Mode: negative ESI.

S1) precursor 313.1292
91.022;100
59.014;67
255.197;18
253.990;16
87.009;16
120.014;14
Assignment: Ion formula probably C15H21O7-. This ion alone may not settle the call. Much of the strong signal is not assigned to this ion. The spectrum may be mixed. tR 20.2 min. Collision energy 30.

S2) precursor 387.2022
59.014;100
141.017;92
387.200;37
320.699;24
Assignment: Ion formula probably C19H31O8-. A better scan would help confirm this. The spectrum may be mixed. tR 20.2 min. Collision energy 30.

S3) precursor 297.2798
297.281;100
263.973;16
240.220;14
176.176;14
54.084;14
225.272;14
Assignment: Ion formula probably C19H37O2-. A better scan would help confirm this. The spectrum may be mixed. tR 20.2 min. Collision energy 30.

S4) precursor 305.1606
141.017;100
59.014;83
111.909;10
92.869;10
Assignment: Composition C14H25O7-; not identified further. This ion alone may not settle the call. Much of the strong signal is not assigned to this ion. The spectrum may be mixed. tR 20.2 min. Collision energy 30.

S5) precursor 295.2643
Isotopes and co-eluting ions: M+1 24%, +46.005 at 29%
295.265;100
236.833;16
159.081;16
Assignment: Ion formula probably C19H35O2-. Possibly formed in the source. tR 20.2 min. Collision energy 30.

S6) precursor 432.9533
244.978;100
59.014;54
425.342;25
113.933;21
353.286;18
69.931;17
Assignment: Likely inorganic or metal-containing ion. A better scan would help confirm this. The spectrum may be mixed. tR 20.2 min. Collision energy 30.

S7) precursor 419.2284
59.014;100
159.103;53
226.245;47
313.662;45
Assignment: Ion formula probably C20H35O9-. A better scan would help confirm this. The spectrum may be mixed. tR 20.2 min. Collision energy 30.
Peak formulas, by exact mass: m/z 59.014 C2H3O2-; m/z 159.103 C8H15O3-

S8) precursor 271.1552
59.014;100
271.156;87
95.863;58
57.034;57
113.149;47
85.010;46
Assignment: Ion formula probably C14H23O5-. A better scan would help confirm this. The spectrum may be mixed. tR 20.2 min. Collision energy 30.
Peak formulas, by exact mass: m/z 57.034 C3H5O-; m/z 59.014 C2H3O2-; m/z 271.156 C14H23O5- precursor

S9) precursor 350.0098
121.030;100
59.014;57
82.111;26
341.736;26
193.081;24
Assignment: Ranked ion formulas (unconfirmed): C16H7F3NO3S- 0.15. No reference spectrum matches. The spectrum may be mixed. tR 20.2 min. Collision energy 30.

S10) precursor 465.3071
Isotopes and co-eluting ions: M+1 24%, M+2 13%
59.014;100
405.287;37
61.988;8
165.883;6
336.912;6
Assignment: Neutral losses: C2H4O2 to 405.287. Ranked ion formulas (unconfirmed): C24H41N4O5- 0.42; C23H45O9- 0.37. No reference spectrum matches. tR 20.2 min. Collision energy 30.

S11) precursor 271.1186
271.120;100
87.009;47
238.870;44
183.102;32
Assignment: Ion formula probably C13H19O6-. The spectrum may be mixed. tR 20.2 min. Collision energy 30.
Peak formulas, by exact mass: m/z 87.009 C3H3O3-; m/z 183.102 C10H15O3- (C3H4O3 lost); m/z 271.120 C13H19O6- precursor

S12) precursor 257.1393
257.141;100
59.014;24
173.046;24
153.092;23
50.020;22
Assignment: Ion formula probably C13H21O5-. The spectrum may be mixed. tR 20.2 min. Collision energy 30.
Peak formulas, by exact mass: m/z 59.014 C2H3O2-; m/z 153.092 C9H13O2-; m/z 173.046 C7H9O5- (C6H12 lost); m/z 257.141 C13H21O5- precursor

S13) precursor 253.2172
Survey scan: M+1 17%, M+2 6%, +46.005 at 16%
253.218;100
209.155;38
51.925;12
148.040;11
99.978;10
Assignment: C16H29O2-; most likely C16H30O2 as [M-H]-. No structure assigned. tR 20.2 min. Collision energy 30.
Peak formulas, by exact mass: m/z 209.155 C13H21O2- (C3H8 lost); m/z 253.218 C16H29O2- precursor

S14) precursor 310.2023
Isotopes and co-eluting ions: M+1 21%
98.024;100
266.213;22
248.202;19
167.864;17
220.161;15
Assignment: Ion formula probably C17H28NO4-. tR 20.2 min. Collision energy 30.
Peak formulas, by exact mass: m/z 98.024 C4H4NO2-; m/z 248.202 C16H26NO- (CH2O3 lost); m/z 266.213 C16H28NO2- (CO2 lost)

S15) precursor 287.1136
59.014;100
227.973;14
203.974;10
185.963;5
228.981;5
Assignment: Ion formula probably C13H19O7-. The spectrum may be mixed. tR 20.3 min. Collision energy 30.
Peak formulas, by exact mass: m/z 59.014 C2H3O2-

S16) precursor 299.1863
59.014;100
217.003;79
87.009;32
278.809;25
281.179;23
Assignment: No confident formula. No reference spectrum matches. The spectrum may be mixed. tR 20.3 min. Collision energy 30.

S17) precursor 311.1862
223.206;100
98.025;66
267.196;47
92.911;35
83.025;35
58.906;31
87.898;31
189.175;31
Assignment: Composition C17H27O5-; not identified further. A better scan would help confirm this. The spectrum may be mixed. tR 20.3 min. Collision energy 30.

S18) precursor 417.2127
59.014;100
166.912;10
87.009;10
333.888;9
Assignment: Ion formula probably C20H33O9-. The spectrum may be mixed. tR 20.3 min. Collision energy 30.
Peak formulas, by exact mass: m/z 59.014 C2H3O2-; m/z 87.009 C3H3O3-

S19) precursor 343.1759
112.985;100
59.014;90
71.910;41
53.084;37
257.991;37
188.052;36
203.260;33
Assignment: Ion formula probably C17H27O7-. A better scan would help confirm this. Much of the strong signal is not assigned to this ion. The spectrum may be mixed. tR 20.3 min. Collision energy 30.

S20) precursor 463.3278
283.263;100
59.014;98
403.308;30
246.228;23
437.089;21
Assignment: Composition C24H47O8-; not identified further. This ion alone may not settle the call. The spectrum may be mixed. tR 20.3 min. Collision energy 30.

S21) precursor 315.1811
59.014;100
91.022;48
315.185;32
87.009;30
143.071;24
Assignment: Ion formula probably C16H27O6-. A better scan would help confirm this. The spectrum may be mixed. tR 20.3 min. Collision energy 30.
Peak formulas, by exact mass: m/z 59.014 C2H3O2-; m/z 87.009 C3H3O3-; m/z 143.071 C7H11O3-

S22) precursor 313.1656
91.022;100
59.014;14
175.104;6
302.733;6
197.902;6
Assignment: Ion formula probably C16H25O6-. This ion alone may not settle the call. Much of the strong signal is not assigned to this ion. The spectrum may be mixed. tR 20.3 min. Collision energy 30.

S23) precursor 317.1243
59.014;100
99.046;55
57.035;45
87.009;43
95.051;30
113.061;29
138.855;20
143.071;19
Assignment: Ion formula probably C14H21O8-. The spectrum may be mixed. tR 20.3 min. Collision energy 30.
Peak formulas, by exact mass: m/z 57.035 C3H5O-; m/z 59.014 C2H3O2-; m/z 87.009 C3H3O3-; m/z 95.051 C6H7O-; m/z 99.046 C5H7O2-; m/z 113.061 C6H9O2-; m/z 143.071 C7H11O3-

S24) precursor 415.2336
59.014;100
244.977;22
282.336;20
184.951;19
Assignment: Ion formula probably C21H35O8-. The spectrum may be mixed. tR 20.3 min. Collision energy 30.
Peak formulas, by exact mass: m/z 59.014 C2H3O2-

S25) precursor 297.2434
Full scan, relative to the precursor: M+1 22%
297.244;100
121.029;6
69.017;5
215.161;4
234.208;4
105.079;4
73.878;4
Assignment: Composition C18H33O3-; not identified further. A better scan would help confirm this. tR 20.3 min. Collision energy 30.

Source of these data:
Organism or sample type: Caenorhabditis elegans
Acquired on: Thermo Orbitrap ID-X Tribrid
Method: negative mode lipidomics, C18
Genotype: wild type
Material: whole worms (day 1 adults)
Time: day 1 adult
Medium: NGM plates with OP50, 51 mM NaCl
This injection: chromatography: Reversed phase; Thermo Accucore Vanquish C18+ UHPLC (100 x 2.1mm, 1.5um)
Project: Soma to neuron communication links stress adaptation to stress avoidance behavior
